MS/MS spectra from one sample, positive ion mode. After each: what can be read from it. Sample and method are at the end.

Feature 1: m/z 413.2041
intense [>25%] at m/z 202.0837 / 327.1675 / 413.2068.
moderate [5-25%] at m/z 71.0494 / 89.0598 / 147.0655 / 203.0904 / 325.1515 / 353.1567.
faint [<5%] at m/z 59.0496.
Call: Small ions: 89.0598 C4H9O2+, 71.0494 C4H7O+, 59.0496 C3H7O+. Retention time: 3.8 min.

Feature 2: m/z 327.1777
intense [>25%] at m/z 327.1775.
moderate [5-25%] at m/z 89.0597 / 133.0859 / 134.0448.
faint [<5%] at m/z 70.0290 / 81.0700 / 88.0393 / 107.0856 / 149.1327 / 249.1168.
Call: C15H28NaO6+; most likely C15H28O6 as [M+Na]+. No structure assigned. A better scan would help confirm this. Estimated probability 0.75. Retention time: 3.9 min.
Assigned peaks: 81.0700 C6H9+; 89.0597 C4H9O2+; 107.0856 C8H11+; 149.1327 C11H17+; 327.1775 C15H28NaO6+ precursor

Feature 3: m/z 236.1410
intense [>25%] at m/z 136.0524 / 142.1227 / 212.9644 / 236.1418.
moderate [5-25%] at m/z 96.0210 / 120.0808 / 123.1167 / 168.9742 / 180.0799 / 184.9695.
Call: Tentative composition C11H23ClNO2+. A better scan would help confirm this. Estimated probability 0.71. Retention time: 3.9 min.
Chance of each structure for C11H22ClNO2 [M+H]+: CC1(C)CC(O)CC(C)(C)N1OCCCl (in silico) 0.12; not listed 0.88
Assigned peaks: 96.0210 C2H7ClNO+; 123.1167 C9H15+; 136.0524 C5H11ClNO+; 142.1227 C8H16NO+ (C3H7ClO lost); 236.1418 C11H23ClNO2+ precursor

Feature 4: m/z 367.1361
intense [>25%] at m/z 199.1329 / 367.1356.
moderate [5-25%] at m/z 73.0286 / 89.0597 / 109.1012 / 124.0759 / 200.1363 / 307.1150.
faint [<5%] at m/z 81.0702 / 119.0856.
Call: C16H24NaO8+; most likely C16H24O8 as [M+Na]+. No structure assigned. Estimated probability 0.75. Retention time: 4.0 min.
Assigned peaks: 73.0286 C3H5O2+; 81.0702 C6H9+; 89.0597 C4H9O2+; 109.1012 C8H13+; 119.0856 C9H11+; 199.1329 C11H19O3+; 307.1150 C14H20NaO6+ (C2H4O2 lost); 367.1356 C16H24NaO8+ precursor

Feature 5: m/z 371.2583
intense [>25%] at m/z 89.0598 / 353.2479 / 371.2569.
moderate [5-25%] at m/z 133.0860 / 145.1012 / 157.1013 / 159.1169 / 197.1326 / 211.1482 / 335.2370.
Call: C24H35O3+; most likely C24H38O5 as [M+H-2H2O]+. No structure assigned. Class: Steroids and steroid derivatives. Estimated probability 0.84. Retention time: 4.0 min.
Assigned peaks: 145.1012 C11H13+; 157.1013 C12H13+; 159.1169 C12H15+; 197.1326 C15H17+; 211.1482 C16H19+; 335.2370 C24H31O+ (2 H2O lost); 353.2479 C24H33O2+ (H2O lost); 371.2569 C24H35O3+ precursor

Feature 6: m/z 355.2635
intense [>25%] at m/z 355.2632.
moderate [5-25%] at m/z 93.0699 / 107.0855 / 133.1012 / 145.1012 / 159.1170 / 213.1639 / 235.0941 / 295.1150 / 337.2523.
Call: Ion formula C24H35O2+; adduct and structure open. Class: Steroids and steroid derivatives. Estimated probability 1.00. Retention time: 4.0 min.
Assigned peaks: 93.0699 C7H9+; 107.0855 C8H11+; 145.1012 C11H13+; 159.1170 C12H15+; 213.1639 C16H21+; 337.2523 C24H33O+ (H2O lost); 355.2632 C24H35O2+ precursor

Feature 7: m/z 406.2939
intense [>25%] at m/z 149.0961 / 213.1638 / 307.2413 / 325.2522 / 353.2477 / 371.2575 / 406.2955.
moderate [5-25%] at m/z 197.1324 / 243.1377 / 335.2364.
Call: Tentatively CC(CCC(N)=O)C1CCC2C3C(O)CC4CC(O)CCC4(C)C3CC(=O)C12C or a related isomer (C24H39NO4, [M+H]+). Class: Steroids and steroid derivatives. Estimated probability 0.51. Retention time: 4.1 min.
Chance of each structure: CC(CCC(N)=O)C1CCC2C3C(O)CC4CC(O)CCC4(C)C3CC(=O)C12C as [M+H]+ 0.41; 3,12-Diketocholanic acid, CC(CCC(=O)O)C1CCC2C3CCC4CC(=O)CCC4(C)C3CC(=O)C12C as [M+NH4]+ 0.12; CC(CCC(=O)O)C1CCC2C3C(O)CC4CC(N)CCC4(C)C3CC(=O)C12C as [M+H]+ 0.04; not listed 0.43
Assigned peaks: 149.0961 C10H13O+; 197.1324 C15H17+; 213.1638 C16H21+; 307.2413 C23H31+ (CH9NO4 lost); 325.2522 C23H33O+ (CH7NO3 lost); 335.2364 C24H31O+ (H9NO3 lost); 353.2477 C24H33O2+ (2 H2O + NH3 lost); 371.2575 C24H35O3+ (H2O + NH3 lost); 406.2955 C24H40NO4+ precursor

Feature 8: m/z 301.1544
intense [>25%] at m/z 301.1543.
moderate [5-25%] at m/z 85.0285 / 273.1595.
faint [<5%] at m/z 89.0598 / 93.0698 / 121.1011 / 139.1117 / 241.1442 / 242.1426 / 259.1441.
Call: Tentative composition C17H21N2O3+. A better scan would help confirm this. Estimated probability 0.83. Retention time: 4.1 min.
Chance of each structure for C17H17NO3 [M+NH4]+: Morphinone, CN1CCC23c4c5ccc(O)c4OC2C(=O)C=CC3C1C5 0.30; not listed 0.70
Assigned peaks: 85.0285 C4H5O2+; 93.0698 C7H9+; 121.1011 C9H13+; 139.1117 C9H15O+; 259.1441 C15H19N2O2+ (C2H2O lost); 273.1595 C16H21N2O2+ (CO lost); 301.1543 C17H21N2O3+ precursor

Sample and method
Organism: Homo sapiens
Mass spectrometer: Q Exactive
Study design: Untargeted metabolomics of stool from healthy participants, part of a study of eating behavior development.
Clinical group: healthy
Extract: ethanol-water (9:1)
Method: C18 RP-UHPLC, Q Exactive, positive mode
Material: stool
Project: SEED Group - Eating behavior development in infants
Tags: Metabolomics
